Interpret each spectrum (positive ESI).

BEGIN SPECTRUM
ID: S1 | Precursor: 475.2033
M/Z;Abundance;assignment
64.924;2;
69.034;4;
70.066;5;C4H8N+
79.028;2;
104.053;3;
109.076;14;C6H9N2+
110.080;4;
116.071;23;C5H10NO2+
130.065;3;
132.080;4;C9H10N+
135.055;11;C7H7N2O+
136.059;4;
146.063;6;C6H12NOS+
157.090;2;
159.091;100;C10H11N2+
163.050;8;C8H7N2O2+
170.060;4;
178.070;3;
187.086;9;C11H11N2O+
196.079;3;
204.101;4;
210.215;3;
234.185;4;
235.189;3;
261.167;5;
285.122;17;
288.754;3;
321.187;4;
369.142;7;C20H21N2O5+ (loss of C3H10N2S)
371.160;3;
387.154;4;
472.541;4;
472.656;6;
472.709;4;
END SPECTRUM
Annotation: Ion C23H31N4O5S+, likely [M+H]+ of C23H30N4O5S; structure open. Likely class: Carboxylic acids and derivatives. This scan alone may not settle the call. RT = 35.0 min.
Ranked candidates for C23H30N4O5S [M+H]+: CSCCC(NC(C)=O)C(=O)NC(Cc1c[nH]c2ccccc12)C(=O)N1CCCC1C(=O)O (in silico) 0.17; other 0.83

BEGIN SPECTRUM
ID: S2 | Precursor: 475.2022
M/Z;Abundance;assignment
70.066;4;
104.053;3;
109.076;7;C6H9N2+
110.080;4;
116.071;21;C5H10NO2+
132.081;6;C9H10N+
135.055;11;C7H7N2O+
136.059;2;
146.063;4;C6H12NOS+
159.091;100;C10H11N2+
163.049;7;C8H7N2O2+
164.053;6;C9H10NS+
168.942;3;
170.059;6;
174.058;3;
177.065;3;
187.086;13;C11H11N2O+
195.076;3;
204.103;2;
235.187;4;
261.167;4;C17H25S+
285.121;15;
302.148;3;
321.188;4;C19H29O2S+ (loss of C4H2N4O3)
369.143;5;C20H21N2O5+ (loss of C3H10N2S)
371.160;3;
405.135;2;
458.983;2;
END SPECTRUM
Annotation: Ion C23H31N4O5S+, likely [M+H]+ of C23H30N4O5S; structure open. Likely class: Carboxylic acids and derivatives. This scan alone may not settle the call. RT = 35.1 min.
Ranked candidates for C23H30N4O5S [M+H]+: CSCCC(NC(C)=O)C(=O)NC(Cc1c[nH]c2ccccc12)C(=O)N1CCCC1C(=O)O (in silico) 0.19; other 0.81

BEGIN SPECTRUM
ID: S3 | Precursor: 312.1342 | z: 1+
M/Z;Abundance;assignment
146.060;3;
156.080;27;C11H10N+ (loss of C6H8N2O3)
157.061;3;
188.070;20;C11H10NO2+ (loss of C6H8N2O)
214.086;3;
215.081;2;
239.118;2;
266.128;6;C16H16N3O+ (loss of CH2O2)
269.127;4;C16H17N2O2+ (loss of HNCO)
295.107;100;C17H15N2O3+ (loss of NH3)
312.133;79;C17H18N3O3+ precursor
END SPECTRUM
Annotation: Ion C17H18N3O3+, likely [M+H]+ of C17H17N3O3; structure open. RT = 35.1 min

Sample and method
Species: Streptomyces coelicolor
MS platform: Diones UltiMate 3000
Study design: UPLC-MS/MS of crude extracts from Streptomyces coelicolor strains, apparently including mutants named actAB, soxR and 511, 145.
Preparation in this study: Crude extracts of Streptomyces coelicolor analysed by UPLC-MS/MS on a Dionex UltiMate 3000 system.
Study: Streptomyces data August 2019
